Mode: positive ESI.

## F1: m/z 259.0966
95.050=58 C6H7O+, 107.050=274 C7H7O+, 121.065=113 C8H9O+, 123.044=85 C7H7O2+, 131.085=41 C10H11+, 134.036=50, 135.044=407 C8H7O2+, 137.060=48 C8H9O2+, 143.086=55 C11H11+, 149.023=411 C8H5O3+, 149.060=96 C9H9O2+, 150.068=52, 153.070=137 C12H9+, 157.065=111 C11H9O+, 171.080=107 C12H11O+, 181.065=349 C13H9O+, 185.059=71 C12H9O2+, 195.044=111 C13H7O2+, 199.075=702 C13H11O2+, 209.059=95 C14H9O2+, 213.054=100 C13H9O3+, 213.091=79 C14H13O2+, 227.070=570 C14H11O3+, 231.065=320 C13H11O4+, 241.050=82, 241.159=53, 244.072=53, 259.096=1000 C15H15O4+ precursor
Best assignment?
Likely Isorhapontigenin, COc1cc(C=Cc2cc(O)cc(O)c2)ccc1O or a close isomer (C15H14O4, [M+H]+). Class: Stilbenes. Energy setting: 27.5.
Structure candidates for C15H14O4 [M+H]+, most likely first: Rhapontigenin, COc1ccc(C=Cc2cc(O)cc(O)c2)cc1O (0.18); Isorhapontigenin, COc1cc(C=Cc2cc(O)cc(O)c2)ccc1O (0.11); something else (0.71)

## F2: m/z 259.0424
57.902=23, 149.023=53 C8H5O3+, 213.055=31 C13H9O3+, 231.066=35, 259.041=1000 C14H11O3S+ precursor
Identity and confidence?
Ion C14H11O3S+, likely [M+H]+ of C14H10O3S; structure open. Energy setting: 27.5.
Structure candidates for C14H10O3S [M+H]+, most likely first: O=C(C=Cc1cccs1)c1ccccc(=O)c1O (0.10); O=C(C=Cc1ccsc1)c1ccccc(=O)c1O (0.04); something else (0.86)

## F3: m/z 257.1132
69.034=45 C4H5O+, 80.050=21 C5H6N+, 81.034=21 C5H5O+, 82.066=72 C5H8N+, 85.029=39 C4H5O2+, 97.029=52 C5H5O2+, 98.976=35, 108.045=406 C6H6NO+, 109.029=29 C6H5O2+, 125.071=264 C6H9N2O+, 126.079=40, 127.039=38 C6H7O3+, 134.023=20, 134.060=51 C8H8NO+, 149.023=104 C8H5O3+, 152.071=148 C8H10NO2+, 183.042=25, 192.047=86, 201.053=21, 221.033=23, 229.049=21, 239.044=33, 240.086=493 C11H14NO5+, 257.113=1000 C11H17N2O5+ precursor
What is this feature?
[M+H]+ of C11H16N2O5; best candidate, uncertain: 1-(beta-Ribofuranosyl)-1,4-dihydronicotinamide, NC(=O)C1=CN(C2OC(CO)C(O)C2O)C=CC1. Energy setting: 27.5.
Structure candidates for C11H16N2O5 [M+H]+, most likely first: 1-(beta-Ribofuranosyl)-1,4-dihydronicotinamide, NC(=O)C1=CN(C2OC(CO)C(O)C2O)C=CC1 (0.55); NC(=O)C1=CN(C2(O)COC(CO)C2O)C=CC1 (0.03); something else (0.42)

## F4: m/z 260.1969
84.081=1000 C5H10N+, 86.097=195 C5H12N+, 129.102=135 C6H13N2O+, 130.050=126 C5H8NO3+, 130.086=68 C6H12NO2+, 136.039=53 C7H6NO2+, 147.076=140 C5H11N2O3+, 147.113=115 C6H15N2O2+, 182.045=66, 214.071=113, 243.170=72 C12H23N2O3+, 260.197=232 C12H26N3O3+ precursor
Annotation?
Tentatively H-Lys-Leu-OH, CC(C)CC(NC(=O)C(N)CCCCN)C(=O)O or a related isomer (C12H25N3O3, [M+H]+). Class: Carboxylic acids and derivatives. Energy setting: 27.5.
Structure candidates for C12H25N3O3 [M+H]+, most likely first: H-Lys-Leu-OH, CC(C)CC(NC(=O)C(N)CCCCN)C(=O)O (0.55); Lysyl-Isoleucine, CCC(C)C(NC(=O)C(N)CCCCN)C(=O)O (0.04); something else (0.41)

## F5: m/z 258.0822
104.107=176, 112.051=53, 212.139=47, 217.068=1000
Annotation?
Small ions: 112.051 C4H6N3O+. No formula scored well. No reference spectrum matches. Energy setting: 27.5.

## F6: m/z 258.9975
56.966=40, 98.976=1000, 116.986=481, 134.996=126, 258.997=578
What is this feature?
Reads as inorganic or metal-containing ion. Energy setting: 27.5.

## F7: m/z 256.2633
57.071=62 C4H9+, 60.892=8, 70.066=90 C4H8N+, 71.086=45 C5H11+, 85.102=10 C6H13+, 88.076=187 C4H10NO+, 90.948=9, 94.863=9, 102.092=178 C5H12NO+, 104.031=9, 171.799=9, 256.263=1000 C16H34NO+ precursor
What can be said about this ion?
Tentatively 4-Dodecylmorpholine, CCCCCCCCCCCCN1CCOCC1 or a related isomer (C16H33NO, [M+H]+). Class: Organonitrogen compounds. Energy setting: 27.5.
Structure candidates, most likely first: 4-Dodecylmorpholine, CCCCCCCCCCCCN1CCOCC1 as [M+H]+ (0.58); Lauryldiethanolamine, CCCCCCCCCCCCN(CCO)CCO as [M+H-H2O]+ (0.13); something else (0.29)

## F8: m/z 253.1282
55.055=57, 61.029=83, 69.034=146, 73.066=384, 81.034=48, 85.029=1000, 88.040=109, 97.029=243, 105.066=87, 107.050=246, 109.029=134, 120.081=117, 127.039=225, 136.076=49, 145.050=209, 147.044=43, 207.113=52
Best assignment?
Neutral losses: C6H12O6 to 73.066. Small ions: 120.081 C8H10N+, 105.066 C3H9N2O2+. No formula scored well. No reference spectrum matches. Energy setting: 27.5.

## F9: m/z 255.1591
55.055=216 C4H7+, 57.034=490 C3H5O+, 67.055=798 C5H7+, 69.071=237 C5H9+, 71.050=42 C4H7O+, 79.055=789 C6H7+, 81.034=116 C5H5O+, 81.071=396 C6H9+, 83.050=279 C5H7O+, 83.086=81 C6H11+, 91.055=238 C7H7+, 93.070=983 C7H9+, 95.050=113 C6H7O+, 95.086=133 C7H11+, 97.066=256 C6H9O+, 97.102=176 C7H13+, 105.070=54 C8H9+, 107.086=651 C8H11+, 109.102=128 C8H13+, 117.070=80 C9H9+, 119.086=173 C9H11+, 121.101=150 C9H13+, 133.101=108 C10H13+, 135.117=1000 C10H15+, 145.101=232 C11H13+, 163.112=155 C11H15O+, 181.123=147 C11H17O2+, 255.158=829 C14H23O4+ precursor
Identity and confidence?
Ion C14H23O4+, likely [M+H]+ of C14H22O4; structure open. Energy setting: 27.5.

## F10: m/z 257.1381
57.034=76 C3H5O+, 105.070=233 C8H9+, 133.065=525 C9H9O+, 137.060=1000 C8H9O2+, 165.091=249 C10H13O2+, 183.102=43 C10H15O3+, 239.143=41
Which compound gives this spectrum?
[M+H]+ of C13H20O5; best candidate, uncertain: 2-[4-(3-Hydroxypropyl)-2-methoxyphenoxy]-1,3-propanediol, COc1cc(CCCO)ccc1OC(CO)CO. Energy setting: 27.5.
Structure candidates for C13H20O5 [M+H]+, most likely first: 2-[4-(3-Hydroxypropyl)-2-methoxyphenoxy]-1,3-propanediol, COc1cc(CCCO)ccc1OC(CO)CO (0.63); something else (0.37)

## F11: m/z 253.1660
56.966=27, 60.045=35 C2H6NO+, 81.045=237 C4H5N2+, 86.097=43 C5H12N+, 104.107=156 C5H14NO+, 105.070=28 C8H9+, 110.072=96 C5H8N3+, 120.081=37 C8H10N+, 122.072=327 C6H8N3+, 123.045=31 C7H7O2+, 124.087=605 C6H10N3+, 127.942=26, 131.086=28 C10H11+, 147.045=32, 169.101=29, 171.117=27, 177.113=33, 189.007=54, 189.129=28, 192.093=48, 195.786=32, 197.132=39, 207.017=29, 207.117=49, 225.171=609 C11H21N4O+, 235.111=43, 253.165=1000 C12H21N4O2+ precursor
Identity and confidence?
Ion C12H21N4O2+, likely [M+H]+ of C12H20N4O2; structure open. Energy setting: 27.5.

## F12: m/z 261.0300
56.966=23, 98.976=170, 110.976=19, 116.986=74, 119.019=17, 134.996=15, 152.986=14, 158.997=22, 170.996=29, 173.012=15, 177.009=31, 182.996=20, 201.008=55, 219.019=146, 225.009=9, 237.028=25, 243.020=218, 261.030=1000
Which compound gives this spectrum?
Neutral losses: H2O to 243.020, C2H2O to 219.019. No formula scored well. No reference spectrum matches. Energy setting: 27.5.

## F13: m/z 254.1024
70.066=322 C4H8N+, 71.050=764 C4H7O+, 81.034=62 C5H5O+, 88.076=113 C4H10NO+, 95.050=164 C6H7O+, 99.045=55 C5H7O2+, 101.024=67 C4H5O3+, 109.029=73 C6H5O2+, 120.081=489 C8H10N+, 121.029=485 C7H5O2+, 125.023=347 C6H5O3+, 138.055=368 C7H8NO2+, 139.039=54 C7H7O3+, 143.034=52 C6H7O4+, 149.060=56 C9H9O2+, 156.065=50 C7H10NO3+, 166.086=65 C9H12NO2+, 167.034=127 C8H7O4+, 185.044=51 C8H9O5+, 190.122=203, 191.070=195 C11H11O3+, 208.098=107, 208.133=934, 219.065=364 C12H11O4+, 236.092=98 C12H14NO4+, 236.128=67, 237.076=307 C12H13O5+, 254.102=1000 C12H16NO5+ precursor
What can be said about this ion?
Ion C12H16NO5+, likely [M+H]+ of C12H15NO5; structure open. Energy setting: 27.5.

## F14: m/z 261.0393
123.044=16, 151.038=26, 155.085=14, 157.101=57, 169.101=13, 182.109=10, 187.039=48 C11H7O3+, 197.133=19, 215.034=44 C12H7O4+, 233.044=10 C12H9O5+, 243.029=155 C13H7O5+, 243.138=106, 261.039=1000 C13H9O6+ precursor
Best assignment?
Ion C13H9O6+, likely [M+H]+ of C13H8O6; structure open. Energy setting: 27.5.
Structure candidates for C13H8O6 [M+H]+, most likely first: 3,4,7,8-tetrahydroxybenzo[c]chromen-6-one, O=c1oc2c(O)c(O)ccc2c2ccc(O)c(O)c12 (0.12); 3,4,8,10-tetrahydroxybenzo[c]chromen-6-one, O=c1oc2c(O)c(O)ccc2c2c(O)cc(O)cc12 (0.08); Lamellicolic anhydride, Cc1cc(=O)c2c(O)oc(O)c3c(O)cc(=O)c1c32 (0.08); 3,4,7,9-tetrahydroxybenzo[c]chromen-6-one, O=c1oc2c(O)c(O)ccc2c2cc(O)cc(O)c12 (0.06); something else (0.66)

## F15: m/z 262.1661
57.034=41 C3H5O+, 67.055=49 C5H7+, 71.086=95 C5H11+, 99.081=57 C6H11O+, 109.101=40 C8H13+, 127.112=150 C8H15O+, 136.062=713 C5H6N5+, 262.166=1000 C13H20N5O+ precursor
What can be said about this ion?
Ion C13H20N5O+, likely [M+H]+ of C13H19N5O; structure open. Class: Imidazopyrimidines. Energy setting: 27.5.
Structure candidates for C13H19N5O [M+H]+, most likely first: CCCCCC(=O)CCn1cnc2c(N)ncnc21 (in silico) (0.17); something else (0.83)

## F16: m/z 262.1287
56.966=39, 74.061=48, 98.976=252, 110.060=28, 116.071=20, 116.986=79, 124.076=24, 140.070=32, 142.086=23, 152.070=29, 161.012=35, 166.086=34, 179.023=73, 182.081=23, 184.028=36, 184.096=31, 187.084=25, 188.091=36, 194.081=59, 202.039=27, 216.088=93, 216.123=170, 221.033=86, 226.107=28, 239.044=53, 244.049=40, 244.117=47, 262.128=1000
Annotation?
Ion C11H20NO6+, likely [M+H]+ of C11H19NO6; structure open. Energy setting: 27.5.

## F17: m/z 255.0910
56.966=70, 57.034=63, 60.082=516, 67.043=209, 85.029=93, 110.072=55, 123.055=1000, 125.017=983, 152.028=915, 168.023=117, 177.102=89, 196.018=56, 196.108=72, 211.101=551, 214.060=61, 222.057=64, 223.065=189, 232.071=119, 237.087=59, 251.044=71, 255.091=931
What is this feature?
Neutral losses: CH4O to 223.065, CO2 to 211.101. Small ions: 123.055 C6H7N2O+, 110.072 C5H8N3+, 85.029 C4H5O2+. Tentative formulas, best first: C10H15N4O2S+ (68% of fragment height). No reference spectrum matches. Energy setting: 27.5.

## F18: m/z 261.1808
56.966=69, 69.071=75 C5H9+, 72.081=47 C4H10N+, 84.045=53 C4H6NO+, 84.081=946 C5H10N+, 85.029=64 C4H5O2+, 85.085=76, 86.097=1000 C5H12N+, 97.029=70 C5H5O2+, 98.976=149, 101.060=130 C5H9O2+, 126.091=290 C7H12NO+, 127.039=51 C6H7O3+, 130.050=97 C5H8NO3+, 130.086=367 C6H12NO2+, 130.123=124 C7H16NO+, 143.118=61 C7H15N2O+, 148.060=122 C5H10NO4+, 158.118=965 C8H16NO2+, 169.044=115, 178.049=175, 215.176=63 C11H23N2O2+, 219.018=76, 229.032=85, 261.181=666 C12H25N2O4+ precursor
Best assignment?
Ion C12H25N2O4+, likely [M+H]+ of C12H24N2O4; structure open. Energy setting: 27.5.

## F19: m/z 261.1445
84.045=46 C4H6NO+, 84.081=55 C5H10N+, 86.097=1000 C5H12N+, 109.029=76 C6H5O2+, 130.050=68 C5H8NO3+, 137.023=51 C7H5O3+, 139.039=50 C7H7O3+, 148.060=164 C5H10NO4+, 155.034=227, 167.034=56, 197.045=46, 215.055=76, 243.050=45, 261.144=127 C11H21N2O5+ precursor
Which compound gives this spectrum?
Likely Leu-Glu, CC(C)CC(N)C(=O)NC(CCC(=O)O)C(=O)O or a close isomer (C11H20N2O5, [M+H]+). Class: Carboxylic acids and derivatives. Energy setting: 27.5.
Structure candidates for C11H20N2O5 [M+H]+, most likely first: Leu-Glu, CC(C)CC(N)C(=O)NC(CCC(=O)O)C(=O)O (0.84); something else (0.16)

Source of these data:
Study organism: Taxus wallichiana var. chinensis
Instrument: Q Exactive
Dataset: Reference metabolome of Taxus wallichiana var. chinensis, several tissues, redundant spectra removed
